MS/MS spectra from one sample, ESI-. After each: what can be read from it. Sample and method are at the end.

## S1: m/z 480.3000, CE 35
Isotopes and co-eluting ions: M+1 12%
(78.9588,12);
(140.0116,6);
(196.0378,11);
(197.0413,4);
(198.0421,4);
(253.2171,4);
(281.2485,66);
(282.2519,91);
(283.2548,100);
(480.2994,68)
Probably LPE 18:1, C23H46NO7P, as [M-H]-. The selected precursor is its M+2 isotope peak. Confidence 0.88. Elutes at 11.2 min.

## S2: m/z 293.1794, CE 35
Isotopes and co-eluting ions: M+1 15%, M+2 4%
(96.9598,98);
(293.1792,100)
C14H29O4S-; most likely C14H30O4S as [M-H]-. No structure assigned. Confidence 0.98. Elutes at 11.1 min.
Assigned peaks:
- 293.1792 C14H29O4S- (precursor)
- 96.9598 HO4S- (loss of C14H28)
Possible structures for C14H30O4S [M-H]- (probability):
- Myristyl sulfate, CCCCCCCCCCCCCCOS(=O)(=O)O 0.30
- sodium-tetradecyl-sulfate, CCCCC(CC)CCC(CC(C)C)OS(=O)(=O)O 0.14
- something else 0.56

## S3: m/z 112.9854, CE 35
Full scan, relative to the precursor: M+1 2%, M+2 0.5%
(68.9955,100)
Likely Trifluoroacetic acid, O=C(O)C(F)(F)F (C2HF3O2, [M-H]-). A better scan would help confirm this. Confidence 0.77. Elutes at 11.1 min.
Assigned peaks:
- 68.9955 CF3- (loss of CO2)
Possible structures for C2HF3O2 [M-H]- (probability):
- Trifluoroacetic acid, O=C(O)C(F)(F)F 0.77
- something else 0.23

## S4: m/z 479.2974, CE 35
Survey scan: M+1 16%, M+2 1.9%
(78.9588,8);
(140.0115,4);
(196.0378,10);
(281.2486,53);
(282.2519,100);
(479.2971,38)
Ion formula C23H45NO7P-; adduct and structure open. The selected precursor is its M+1 isotope peak. Elutes at 11.2 min.

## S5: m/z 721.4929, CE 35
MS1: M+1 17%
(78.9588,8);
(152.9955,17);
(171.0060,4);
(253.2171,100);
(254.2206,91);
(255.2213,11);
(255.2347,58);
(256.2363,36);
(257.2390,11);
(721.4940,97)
Ion formula C38H72O10P-; adduct and structure open. The selected precursor is its M+2 isotope peak. Elutes at 11.2 min.

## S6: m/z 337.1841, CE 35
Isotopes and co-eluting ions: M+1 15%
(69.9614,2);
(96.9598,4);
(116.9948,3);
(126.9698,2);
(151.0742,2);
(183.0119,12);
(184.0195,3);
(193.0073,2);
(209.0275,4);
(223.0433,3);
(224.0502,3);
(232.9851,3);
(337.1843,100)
Tentative composition C19H29O3S-. Confidence 0.79. Elutes at 11.1 min.
Assigned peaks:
- 337.1843 C19H29O3S- (precursor)
- 224.0502 C11H12O3S-•
- 223.0433 C11H11O3S- (loss of C8H18)
- 209.0275 C10H9O3S- (loss of C9H20)
- 184.0195 C8H8O3S-•
- 183.0119 C8H7O3S- (loss of C11H22)
Possible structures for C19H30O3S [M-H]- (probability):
- CCCCCCCCC1CCC(C)c2cc(S(=O)(=O)O)ccc21 0.29
- CCCCCCCCC1CCC(C)c2ccc(S(=O)(=O)O)cc21 (in silico) 0.06
- CCCCCCCCCC1CCc2cc(S(=O)(=O)O)ccc2C1 (in silico) 0.03
- something else 0.62

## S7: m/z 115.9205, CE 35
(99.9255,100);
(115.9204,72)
Likely inorganic or metal-containing ion. Confidence 0.65. Elutes at 11.2 min.

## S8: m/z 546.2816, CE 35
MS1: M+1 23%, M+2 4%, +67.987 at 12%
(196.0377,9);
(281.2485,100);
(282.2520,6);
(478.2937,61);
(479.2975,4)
A weak lead: LPE 18:1, C23H46NO7P, [M-H+HCOONa]-. This ion alone may not settle the call. Confidence 0.52. Elutes at 11.2 min.
Assigned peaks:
- 478.2937 C23H45NO7P- (loss of CHNaO2)
- 281.2485 C18H33O2-

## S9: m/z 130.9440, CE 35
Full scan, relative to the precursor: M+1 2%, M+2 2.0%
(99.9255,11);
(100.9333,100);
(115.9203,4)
Likely inorganic or metal-containing ion. Confidence 0.80. Elutes at 11.2 min.

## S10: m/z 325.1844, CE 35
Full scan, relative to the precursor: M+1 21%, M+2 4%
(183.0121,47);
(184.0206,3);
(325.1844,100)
[M-H]- of C18H30O3S; a weak lead is 4-dodecan-6-ylbenzenesulfonic acid, CCCCCCC(CCCCC)c1ccc(S(=O)(=O)O)cc1 or something close to it. Confidence 0.52. Elutes at 11.1 min.
Assigned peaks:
- 325.1844 C18H29O3S- (precursor)
- 183.0121 C8H7O3S- (loss of C10H22)
Possible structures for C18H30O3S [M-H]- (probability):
- 4-dodecan-3-ylbenzenesulfonic acid, CCCCCCCCCC(CC)c1ccc(S(=O)(=O)O)cc1 0.30
- 4-dodecan-2-ylbenzenesulfonic acid, CCCCCCCCCCC(C)c1ccc(S(=O)(=O)O)cc1 0.09
- 4-dodecan-6-ylbenzenesulfonic acid, CCCCCCC(CCCCC)c1ccc(S(=O)(=O)O)cc1 0.03
- 4-(4,6,8-trimethylnonan-3-yl)benzenesulfonic acid, CCC(c1ccc(S(=O)(=O)O)cc1)C(C)CC(C)CC(C)C 0.03
- something else 0.55

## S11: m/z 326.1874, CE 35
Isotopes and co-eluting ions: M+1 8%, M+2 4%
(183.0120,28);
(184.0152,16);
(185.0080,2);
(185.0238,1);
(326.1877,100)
C18H29O3S-; most likely C18H30O3S as [M-H]-. No structure assigned. Likely class: Benzene and substituted derivatives. The selected precursor is its M+1 isotope peak. Confidence 0.93. Elutes at 11.1 min.

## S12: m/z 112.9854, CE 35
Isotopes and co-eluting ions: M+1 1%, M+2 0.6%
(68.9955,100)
Likely Trifluoroacetic acid, O=C(O)C(F)(F)F (C2HF3O2, [M-H]-). A better scan would help confirm this. Confidence 0.77. Elutes at 11.2 min.
Assigned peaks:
- 68.9955 CF3- (loss of CO2)
Possible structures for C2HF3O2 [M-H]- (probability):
- Trifluoroacetic acid, O=C(O)C(F)(F)F 0.77
- something else 0.23

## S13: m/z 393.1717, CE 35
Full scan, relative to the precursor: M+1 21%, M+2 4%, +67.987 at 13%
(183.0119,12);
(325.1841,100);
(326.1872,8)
[M-H+HCOONa]- of C18H30O3S; a weak lead is 4-dodecan-6-ylbenzenesulfonic acid, CCCCCCC(CCCCC)c1ccc(S(=O)(=O)O)cc1 or something close to it. This ion alone may not settle the call. Confidence 0.51. Elutes at 11.1 min.
Assigned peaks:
- 325.1841 C18H29O3S- (loss of CHNaO2)
- 183.0119 C8H7O3S-

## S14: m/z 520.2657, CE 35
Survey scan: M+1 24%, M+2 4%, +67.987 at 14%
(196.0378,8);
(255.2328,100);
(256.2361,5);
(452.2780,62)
A weak lead: LPE 16:0, C21H44NO7P, [M-H+HCOONa]-. This ion alone may not settle the call. Confidence 0.67. Elutes at 11.1 min.
Assigned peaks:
- 452.2780 C21H43NO7P- (loss of CHNaO2)
- 255.2328 C16H31O2-

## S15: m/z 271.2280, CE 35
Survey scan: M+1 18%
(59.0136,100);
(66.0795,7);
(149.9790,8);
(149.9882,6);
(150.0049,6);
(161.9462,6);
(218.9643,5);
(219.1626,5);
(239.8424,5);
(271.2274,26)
[M-H]- of C16H32O3; a weak lead is 3-Hydroxyhexadecanoic acid, CCCCCCCCCCCCCC(O)CC(=O)O or something close to it. Confidence 0.60. Elutes at 11.1 min.
Assigned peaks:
- 271.2274 C16H31O3- (precursor)
- 59.0136 C2H3O2-
Possible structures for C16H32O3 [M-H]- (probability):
- 3-Hydroxyhexadecanoic acid, CCCCCCCCCCCCCC(O)CC(=O)O 0.47
- 3-hydroxy-3,4-dimethyltetradecanoic acid, CCCCCCCCCCC(C)C(C)(O)CC(=O)O 0.04
- something else 0.49

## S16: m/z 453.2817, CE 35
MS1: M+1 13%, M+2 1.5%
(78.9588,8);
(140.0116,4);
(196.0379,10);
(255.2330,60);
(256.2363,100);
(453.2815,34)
Ion formula C21H43NO7P-; adduct and structure open. The selected precursor is its M+1 isotope peak. Elutes at 11.1 min.

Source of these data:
Species: Vibrio cholerae
Acquired on: Thermo Fusion Orbitrap
Run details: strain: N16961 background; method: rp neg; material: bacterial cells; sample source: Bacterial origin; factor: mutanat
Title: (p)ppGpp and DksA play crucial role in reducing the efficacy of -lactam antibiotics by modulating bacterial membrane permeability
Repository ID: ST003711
